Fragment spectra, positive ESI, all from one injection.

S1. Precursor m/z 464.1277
464.127:31[C23H24ClFNO6+ precursor] 449.119:3 448.115:20 447.121:15 446.117:55[C23H22ClFNO5+ (loss of H2O)] 381.057:3 380.053:12 379.059:9 378.055:41[C18H14ClFNO5+ (loss of C5H10O)] 363.046:5 362.042:28 361.048:21 360.045:100[C18H12ClFNO4+] 344.031:4 343.036:2 342.034:9 202.051:3 143.007:5[C7H5ClF+]
Call: [M+H]+ of C23H23ClFNO6; a weak lead is COc1cc2c(cc1C(O)c1cccc(Cl)c1F)c(=O)c(C(=O)O)cn2C(CO)C(C)C or something close to it. Retention 5.3 min.
Chance of each structure for C23H23ClFNO6 [M+H]+: COc1cc2c(cc1C(O)c1cccc(Cl)c1F)c(=O)c(C(=O)O)cn2C(CO)C(C)C: 0.30 | COc1cc2c(cc1Cc1ccc(O)c(Cl)c1F)c(=O)c(C(=O)O)cn2C(CO)C(C)C: 0.22 | COc1cc2c(cc1Cc1cccc(Cl)c1F)c(O)c(C(=O)O)c(=O)n2C(CO)C(C)C: 0.04 | not listed: 0.44

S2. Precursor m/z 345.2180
345.218:38[C20H29N2O3+ precursor] 286.201:14 285.197:100[C18H25N2O+ (loss of C2H4O2)] 284.201:40[C19H26NO+ (loss of CH3NO2)] 219.078:27[C11H11N2O3+] 216.064:12 215.081:5 207.071:5 206.069:25[C10H10N2O3+•] 205.065:5 202.077:4 201.102:5 201.066:5[C11H9N2O2+] 187.087:15[C11H11N2O+] 185.071:7[C11H9N2O+] 184.077:21 173.044:4 172.041:10 170.060:12[C11H8NO+] 162.058:5 161.073:20 158.060:4 148.063:7 147.057:30[C8H7N2O+] 146.060:29[C9H8NO+] 144.046:6 107.087:4
Call: Ion C20H29N2O3+, likely [M+H]+ of C20H28N2O3; structure open. Retention 5.3 min.

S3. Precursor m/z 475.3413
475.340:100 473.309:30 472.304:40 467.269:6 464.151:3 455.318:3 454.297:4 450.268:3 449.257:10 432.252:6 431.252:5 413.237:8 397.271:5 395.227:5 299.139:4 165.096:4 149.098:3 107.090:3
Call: The ion is C27H48NaO5+. Another ion of the same compound would help confirm this. Retention 5.3 min.

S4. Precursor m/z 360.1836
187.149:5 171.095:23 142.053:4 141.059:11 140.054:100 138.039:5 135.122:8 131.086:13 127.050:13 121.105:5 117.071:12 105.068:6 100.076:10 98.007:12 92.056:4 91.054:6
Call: Low-mass fragments fit 131.086 C10H11+, 127.050 C5H7N2O2+, 91.054 C7H7+. Retention 5.3 min.

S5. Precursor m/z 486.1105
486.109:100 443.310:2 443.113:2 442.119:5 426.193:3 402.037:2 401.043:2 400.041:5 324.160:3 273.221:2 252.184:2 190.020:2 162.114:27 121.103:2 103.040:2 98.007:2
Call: The ion is C23H23ClFNNaO6+. Another ion of the same compound would help confirm this. Retention 5.3 min.

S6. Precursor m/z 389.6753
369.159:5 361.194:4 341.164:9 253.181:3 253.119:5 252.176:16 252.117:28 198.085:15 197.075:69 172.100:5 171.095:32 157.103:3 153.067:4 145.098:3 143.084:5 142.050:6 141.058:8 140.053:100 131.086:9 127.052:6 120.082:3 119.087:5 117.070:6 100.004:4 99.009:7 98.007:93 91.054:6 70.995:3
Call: Low-mass fragments fit 142.050 C6H8NO3+, 131.086 C10H11+, 117.070 C9H9+, 91.054 C7H7+. Retention 5.5 min.

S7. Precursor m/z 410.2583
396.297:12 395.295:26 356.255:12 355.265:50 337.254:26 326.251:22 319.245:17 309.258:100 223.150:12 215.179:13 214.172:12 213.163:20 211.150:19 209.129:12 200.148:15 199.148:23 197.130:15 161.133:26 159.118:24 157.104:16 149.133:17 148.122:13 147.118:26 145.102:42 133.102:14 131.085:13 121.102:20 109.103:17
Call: Low-mass fragments fit 161.133 C12H17+, 159.118 C12H15+, 149.133 C11H17+, 145.102 C11H13+, 133.102 C10H13+, 131.085 C10H11+, 121.102 C9H13+. Retention 5.6 min.

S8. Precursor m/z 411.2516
411.251:100[C24H36NaO4+ precursor] 409.250:1 397.309:2 395.304:2 377.287:1 309.264:1 301.216:1 289.221:1 267.215:1 253.200:2 231.176:1[C16H23O+] 227.179:1[C17H23+] 215.179:1[C16H23+] 211.148:1[C16H19+] 199.148:2 173.133:2[C13H17+] 161.134:3[C12H17+] 159.119:2 157.101:1[C12H13+] 147.116:2 146.108:1 135.117:1[C10H15+] 133.104:1 119.086:3[C9H11+] 107.085:1 105.070:1[C8H9+] 97.102:1[C7H13+] 91.054:1[C7H7+]
Call: Tentative composition C24H36NaO4+. Retention 5.6 min.

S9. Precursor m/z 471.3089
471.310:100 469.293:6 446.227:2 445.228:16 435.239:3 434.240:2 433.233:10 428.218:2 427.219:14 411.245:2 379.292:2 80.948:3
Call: Tentative composition C27H44NaO5+. Another ion of the same compound would help confirm this. Retention 5.6 min.

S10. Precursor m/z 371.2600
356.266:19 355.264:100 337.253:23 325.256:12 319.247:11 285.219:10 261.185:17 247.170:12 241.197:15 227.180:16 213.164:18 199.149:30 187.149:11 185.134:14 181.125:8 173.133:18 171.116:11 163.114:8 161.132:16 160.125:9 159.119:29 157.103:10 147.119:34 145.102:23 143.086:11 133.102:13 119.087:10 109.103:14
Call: The ion is C24H35O3+. Retention 5.6 min.

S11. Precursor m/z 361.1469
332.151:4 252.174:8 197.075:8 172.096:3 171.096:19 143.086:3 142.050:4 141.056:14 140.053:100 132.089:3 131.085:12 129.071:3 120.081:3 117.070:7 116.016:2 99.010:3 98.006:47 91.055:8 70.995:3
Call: Low-mass fragments fit 131.085 C10H11+, 117.070 C9H9+, 91.055 C7H7+. Retention 5.7 min.

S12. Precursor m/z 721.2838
508.208:2 507.208:6 490.173:3 411.193:4 410.190:14 349.177:4 332.151:3 313.107:3 312.104:20 284.109:9 268.099:2 252.175:5 250.160:2 240.117:8[C11H18N3OS+] 199.071:3 198.078:3 197.074:29[C9H13N2OS+ (*C(=O)N(C)Cc1csc(C(C)C)n1)] 173.091:6 172.099:16 171.096:100[C8H15N2S+ (*N(C)Cc1csc(C(C)C)n1)] 169.083:2 141.057:2 140.053:37[C7H10NS+ (*Cc1csc(C(C)C)n1)] 98.006:4[C4H4NS+ (*Cc1cncs1)] 91.055:2
Call: Likely CC(C)c1nc(CN(C)C(=O)NC(CC(=O)O)C(=O)NC(CCC(Cc2ccccc2)NC(=O)OCc2cncs2)Cc2ccccc2)cs1 (C36H44N6O6S2, [M+H]+). Class: Carboxylic acids and derivatives. Retention 5.7 min.
Chance of each structure for C36H44N6O6S2 [M+H]+: CC(C)c1nc(CN(C)C(=O)NC(CC(=O)O)C(=O)NC(CCC(Cc2ccccc2)NC(=O)OCc2cncs2)Cc2ccccc2)cs1: 0.77 | not listed: 0.23

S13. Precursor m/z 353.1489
332.151:3 321.130:3 315.187:3 250.163:5[C15H24NS+] 241.129:3 228.084:4[C14H14NS+] 227.082:8 224.130:3 213.140:2 184.079:5 182.062:3 173.090:3 171.096:21[C8H15N2S+] 159.021:3 156.083:3 146.098:2 142.050:7 141.055:11 140.053:100[C7H10NS+] 138.039:3 133.078:4 131.086:7[C10H11+] 120.084:3 117.071:7[C9H9+] 100.006:3 99.012:4 98.007:42[C4H4NS+] 91.055:8[C7H7+]
Call: Tentative composition C16H25N4OS2+. Retention 5.7 min.

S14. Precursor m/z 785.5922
475.330:3 474.337:3 473.323:5 374.282:3 359.285:9 358.285:31 357.280:100[C24H37O2+] 356.268:7 355.264:14[C24H35O2+] 337.257:7 321.256:6 243.212:5[C18H27+] 215.178:6 207.136:3 195.136:5 163.145:4 161.133:3 149.132:3
Call: Tentative composition C48H81O8+. This scan alone may not settle the call. Retention 5.9 min.

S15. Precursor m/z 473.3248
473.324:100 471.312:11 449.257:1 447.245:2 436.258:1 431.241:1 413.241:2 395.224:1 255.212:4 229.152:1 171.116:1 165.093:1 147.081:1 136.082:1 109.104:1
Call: Tentative composition C27H46NaO5+. This scan alone may not settle the call. Retention 5.9 min.

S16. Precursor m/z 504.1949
502.372:8 501.354:14 451.126:9 450.135:18 449.138:15 448.133:86[C27H20FNNaO3+ (loss of C4H8)] 432.120:35 431.122:27 430.123:100[C27H18FNNaO2+ (loss of C4H10O)] 364.062:5 363.062:10 362.062:29 347.045:6 346.048:7 345.053:11 344.051:52
Call: Tentative composition C31H28FNNaO3+. Another ion of the same compound would help confirm this. Retention 6.3 min.

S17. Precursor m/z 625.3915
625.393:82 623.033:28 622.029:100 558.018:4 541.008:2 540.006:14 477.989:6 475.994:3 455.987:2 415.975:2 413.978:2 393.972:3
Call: Tentative composition C32H58NaO10+. Another ion of the same compound would help confirm this. Some main peaks are unassigned, so the spectrum may be mixed. Retention 6.5 min.

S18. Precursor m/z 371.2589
371.260:100[C24H35O3+ precursor] 353.247:4[C24H33O2+ (loss of H2O)] 236.167:2 235.171:17[C15H23O2+] 218.163:3 217.160:6[C15H21O+] 201.162:2 201.132:5 199.148:7 185.132:3[C14H17+] 175.148:3[C13H19+] 175.111:4 161.135:2 159.116:5 157.102:5[C12H13+] 149.099:5 147.119:6 135.117:7[C10H15+] 135.085:3 133.104:4 121.103:4[C9H13+] 119.086:4[C9H11+] 109.104:4 107.085:6 107.049:7[C7H7O+] 95.086:7[C7H11+] 93.070:4[C7H9+] 81.070:11[C6H9+]
Call: Ion C24H35O3+, likely [M+H]+ of C24H34O3; structure open. Retention 6.8 min.
Chance of each structure for C24H34O3 [M+H]+: CC(CCC(=O)O)C1CCC2C3C(=O)C=C4C=CCCC4(C)C3CCC12C (in silico): 0.11 | CC12CCC(O)CC1=CC(=O)C1C2CCC2(C)C1CC(O)C2C1=CCCC1: 0.10 | CC(CCC(=O)O)C1CCC2C3=CC=C4CC(=O)CCC4(C)C3CCC21C: 0.06 | not listed: 0.73

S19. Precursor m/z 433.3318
433.333:6[C27H45O4+ precursor] 416.325:5 415.321:16[C27H43O3+ (loss of H2O)] 357.282:4 274.226:19 273.222:79[C19H29O+] 256.216:26 255.211:100[C19H27+] 213.165:2 199.148:2 187.148:2 173.133:8[C13H17+] 162.134:3 161.133:17[C12H17+] 159.117:10[C12H15+] 147.117:13[C11H15+] 145.101:5[C11H13+] 135.117:3 133.102:4[C10H13+] 121.102:4[C9H13+] 119.086:2 113.060:4[C6H9O2+]
Call: [M+H]+ of C27H44O4; a weak lead is Barbourgenin, CC1C2C(CC3C4CCC5CC(O)CCC5(C)C4CCC32C)OC12CCC(CO)CO2 or something close to it. Retention 6.9 min.

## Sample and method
Sample origin: Homo sapiens
Instrument: maXis
Study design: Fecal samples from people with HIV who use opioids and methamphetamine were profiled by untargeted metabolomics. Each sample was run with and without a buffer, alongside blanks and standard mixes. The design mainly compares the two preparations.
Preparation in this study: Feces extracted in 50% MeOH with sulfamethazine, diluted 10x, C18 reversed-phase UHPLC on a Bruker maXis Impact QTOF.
This injection: extract: 50% methanol; clinical group: HIV infection with opioid and methamphetamine addiction; material: feces; method: C18 RP-UHPLC, Bruker maXis Impact; treatment: no buffer
Data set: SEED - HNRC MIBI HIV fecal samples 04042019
